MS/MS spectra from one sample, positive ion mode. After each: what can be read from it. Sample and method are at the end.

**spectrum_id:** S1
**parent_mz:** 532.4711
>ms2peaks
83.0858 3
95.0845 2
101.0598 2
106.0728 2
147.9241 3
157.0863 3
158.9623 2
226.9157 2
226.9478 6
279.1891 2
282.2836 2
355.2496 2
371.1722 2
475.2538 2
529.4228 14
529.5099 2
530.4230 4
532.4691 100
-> Ion formula probably C32H63NNaO3+. This ion alone may not settle the call. Retention time: 551 s.

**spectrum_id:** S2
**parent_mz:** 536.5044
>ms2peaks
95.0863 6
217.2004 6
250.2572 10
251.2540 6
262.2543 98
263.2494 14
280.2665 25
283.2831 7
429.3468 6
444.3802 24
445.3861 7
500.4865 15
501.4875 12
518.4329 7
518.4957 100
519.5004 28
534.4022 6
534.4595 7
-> The ion is C34H66NO3+. Retention time: 556 s.

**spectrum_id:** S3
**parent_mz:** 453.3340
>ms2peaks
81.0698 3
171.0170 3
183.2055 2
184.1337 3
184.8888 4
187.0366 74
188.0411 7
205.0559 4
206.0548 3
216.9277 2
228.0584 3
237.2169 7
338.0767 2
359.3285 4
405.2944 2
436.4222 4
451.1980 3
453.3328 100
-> Ion formula probably C28H46NaO3+. A better scan would help confirm this. (p = 0.71). Retention time: 544 s.
Assigned peaks: 187.0366 C9H8NaO3+; 453.3328 C28H46NaO3+ (precursor)

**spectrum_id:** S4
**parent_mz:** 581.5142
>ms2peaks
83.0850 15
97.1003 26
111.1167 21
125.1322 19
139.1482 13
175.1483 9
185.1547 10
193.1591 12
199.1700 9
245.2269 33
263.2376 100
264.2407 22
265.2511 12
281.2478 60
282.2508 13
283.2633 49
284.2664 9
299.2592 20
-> [M+H]+ of C36H68O5; a weak lead is 12-[(Z,12R)-12-hydroxyoctadec-9-enoyl]oxyoctadecanoic acid, CCCCCCC(O)CC=CCCCCCCCC(=O)OC(CCCCCC)CCCCCCCCCCC(=O)O or something close to it. Likely class: Fatty Acyls. (p = 0.52). Retention time: 545 s.
Assigned peaks: 83.0850 C6H11+; 97.1003 C7H13+; 111.1167 C8H15+; 125.1322 C9H17+; 139.1482 C10H19+; 175.1483 C13H19+; 193.1591 C13H21O+; 199.1700 C12H23O2+; 245.2269 C18H29+; 263.2376 C18H31O+; 265.2511 C18H33O+; 281.2478 C18H33O2+; 283.2633 C18H35O2+; 299.2592 C18H35O3+
Chance of each structure for C36H68O5 [M+H]+: 12-[(Z,12R)-12-hydroxyoctadec-9-enoyl]oxyoctadecanoic acid, CCCCCCC(O)CC=CCCCCCCCC(=O)OC(CCCCCC)CCCCCCCCCCC(=O)O, p=24%; other, p=76%

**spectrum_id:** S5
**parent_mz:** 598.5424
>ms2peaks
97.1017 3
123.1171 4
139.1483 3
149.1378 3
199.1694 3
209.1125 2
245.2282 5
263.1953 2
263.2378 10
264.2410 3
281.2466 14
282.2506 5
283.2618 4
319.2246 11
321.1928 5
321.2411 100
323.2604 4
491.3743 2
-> Ion formula probably C36H72NO5+. (p = 0.72). Retention time: 547 s.
Assigned peaks: 263.2378 C18H31O+; 281.2466 C18H33O2+; 283.2618 C18H35O2+; 321.2411 C20H33O3+
Chance of each structure for C36H68O5 [M+NH4]+: 12-[(Z,12R)-12-hydroxyoctadec-9-enoyl]oxyoctadecanoic acid, CCCCCCC(O)CC=CCCCCCCCC(=O)OC(CCCCCC)CCCCCCCCCCC(=O)O, p=6%; 10-[(E)-17-carboxyheptadec-6-en-9-yl]oxyoctadecanoic acid, CCCCCC=CCC(CCCCCCCCC(=O)O)OC(CCCCCCCC)CCCCCCCCC(=O)O, p=4%; [(Z,12R)-12-hydroxyoctadec-9-enoyl] 12-hydroxyoctadecanoate, CCCCCCC(O)CC=CCCCCCCCC(=O)OC(=O)CCCCCCCCCCC(O)CCCCCC, p=4%; other, p=86%

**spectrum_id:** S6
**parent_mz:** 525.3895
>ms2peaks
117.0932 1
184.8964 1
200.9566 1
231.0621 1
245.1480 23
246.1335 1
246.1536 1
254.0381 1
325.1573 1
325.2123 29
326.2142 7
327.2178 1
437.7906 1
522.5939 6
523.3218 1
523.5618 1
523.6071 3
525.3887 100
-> Ranked ion formulas (unconfirmed): C29H53N2O6+ (score 0.15, explains 42%). Retention time: 550 s.

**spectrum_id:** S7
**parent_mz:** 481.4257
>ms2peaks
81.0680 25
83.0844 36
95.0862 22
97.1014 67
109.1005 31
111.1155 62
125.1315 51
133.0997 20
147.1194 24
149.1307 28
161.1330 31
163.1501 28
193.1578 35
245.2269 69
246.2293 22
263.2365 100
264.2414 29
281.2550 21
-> Ion C30H57O4+, likely [M+H]+ of C30H56O4; structure open. Likely class: Fatty Acyls. (p = 0.89). Retention time: 550 s.
Assigned peaks: 95.0862 C7H11+; 97.1014 C7H13+; 109.1005 C8H13+; 125.1315 C9H17+; 161.1330 C12H17+; 193.1578 C13H21O+; 245.2269 C18H29+; 263.2365 C18H31O+
Chance of each structure for C30H56O4 [M+H]+: dodecanoyl (Z,12R)-12-hydroxyoctadec-9-enoate, CCCCCCCCCCCC(=O)OC(=O)CCCCCCCC=CCC(O)CCCCCC, p=6%; CCCCCCCCCCOC(=O)CCCCCCCC=CCC(CCCCCC)OC(C)=O (in silico), p=4%; other, p=90%

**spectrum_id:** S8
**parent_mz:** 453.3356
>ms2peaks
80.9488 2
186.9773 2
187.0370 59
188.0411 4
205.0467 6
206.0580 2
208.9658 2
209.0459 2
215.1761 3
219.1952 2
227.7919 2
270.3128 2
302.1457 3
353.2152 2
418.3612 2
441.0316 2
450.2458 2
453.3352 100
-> Ion formula probably C30H45O3+. A better scan would help confirm this. Retention time: 546 s.

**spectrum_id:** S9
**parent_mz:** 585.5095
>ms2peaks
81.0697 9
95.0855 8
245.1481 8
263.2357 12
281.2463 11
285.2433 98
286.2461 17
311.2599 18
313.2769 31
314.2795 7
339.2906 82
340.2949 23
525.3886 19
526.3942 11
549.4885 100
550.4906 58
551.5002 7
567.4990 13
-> Ion formula probably C35H69O6+. Retention time: 551 s.
Assigned peaks: 81.0697 C6H9+; 95.0855 C7H11+; 263.2357 C18H31O+; 281.2463 C18H33O2+; 285.2433 C17H33O3+; 339.2906 C21H39O3+; 549.4885 C35H65O4+; 567.4990 C35H67O5+

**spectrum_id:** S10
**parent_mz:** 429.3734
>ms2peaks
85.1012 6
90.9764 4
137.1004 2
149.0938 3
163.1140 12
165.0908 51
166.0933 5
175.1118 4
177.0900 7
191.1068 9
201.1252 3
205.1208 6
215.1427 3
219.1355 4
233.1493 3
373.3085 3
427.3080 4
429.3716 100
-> The ion is C29H49O2+. A better scan would help confirm this. (p = 0.95). Retention time: 545 s.
Assigned peaks: 85.1012 C6H13+; 165.0908 C10H13O2+; 175.1118 C12H15O+; 177.0900 C11H13O2+; 191.1068 C12H15O2+; 215.1427 C15H19O+; 373.3085 C25H41O2+; 429.3716 C29H49O2+ (precursor)

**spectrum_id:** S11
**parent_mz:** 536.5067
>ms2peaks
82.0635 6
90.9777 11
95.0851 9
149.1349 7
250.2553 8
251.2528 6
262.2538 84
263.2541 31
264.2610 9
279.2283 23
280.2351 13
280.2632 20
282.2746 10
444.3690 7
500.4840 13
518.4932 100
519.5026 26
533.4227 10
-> Ion C34H66NO3+, likely [M+H]+ of C34H65NO3; structure open. Likely class: Sphingolipids. (p = 0.84). Retention time: 555 s.
Assigned peaks: 95.0851 C7H11+; 262.2538 C18H32N+; 280.2632 C18H34NO+; 500.4840 C34H62NO+; 518.4932 C34H64NO2+

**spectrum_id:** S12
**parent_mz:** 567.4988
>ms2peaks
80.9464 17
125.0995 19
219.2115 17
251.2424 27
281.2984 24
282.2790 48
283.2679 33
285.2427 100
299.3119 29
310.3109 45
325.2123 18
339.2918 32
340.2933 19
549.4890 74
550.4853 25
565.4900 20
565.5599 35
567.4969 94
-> The ion is C35H67O5+. Some main peaks are unassigned, so the spectrum may be mixed. Retention time: 551 s.

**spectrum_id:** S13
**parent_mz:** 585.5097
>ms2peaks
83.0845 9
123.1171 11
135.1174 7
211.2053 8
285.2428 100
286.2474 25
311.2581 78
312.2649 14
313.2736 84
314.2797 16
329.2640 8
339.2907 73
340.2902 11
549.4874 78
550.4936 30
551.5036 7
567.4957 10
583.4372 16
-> Ion formula probably C35H69O6+. Retention time: 552 s.
Assigned peaks: 83.0845 C6H11+; 123.1171 C9H15+; 135.1174 C10H15+; 211.2053 C14H27O+; 285.2428 C17H33O3+; 311.2581 C19H35O3+; 313.2736 C19H37O3+; 339.2907 C21H39O3+; 549.4874 C35H65O4+; 567.4957 C35H67O5+

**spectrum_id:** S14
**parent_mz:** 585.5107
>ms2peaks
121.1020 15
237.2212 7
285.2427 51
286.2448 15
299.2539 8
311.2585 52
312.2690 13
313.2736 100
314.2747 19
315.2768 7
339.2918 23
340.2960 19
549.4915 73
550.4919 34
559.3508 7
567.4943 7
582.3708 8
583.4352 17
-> Ion formula probably C35H69O6+. This ion alone may not settle the call. (p = 0.74). Retention time: 553 s.
Assigned peaks: 121.1020 C9H13+; 237.2212 C16H29O+; 285.2427 C17H33O3+; 311.2585 C19H35O3+; 313.2736 C19H37O3+

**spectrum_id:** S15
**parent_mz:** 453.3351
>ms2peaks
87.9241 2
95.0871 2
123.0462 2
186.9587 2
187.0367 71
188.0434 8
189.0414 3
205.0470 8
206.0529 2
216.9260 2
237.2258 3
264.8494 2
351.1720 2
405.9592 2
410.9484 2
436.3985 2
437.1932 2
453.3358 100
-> Ion formula probably C30H45O3+. A better scan would help confirm this. Retention time: 545 s.

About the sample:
Organism or sample type: Homo sapiens
Mass spectrometer: impact
Study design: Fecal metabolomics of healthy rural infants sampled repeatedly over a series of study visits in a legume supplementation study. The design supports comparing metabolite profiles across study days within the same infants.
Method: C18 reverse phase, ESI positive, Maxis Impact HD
Extract: ethanol-water (9:1)
Clinical group: healthy
Material: feces
Time: day 12
Study: Malawi Legume Study
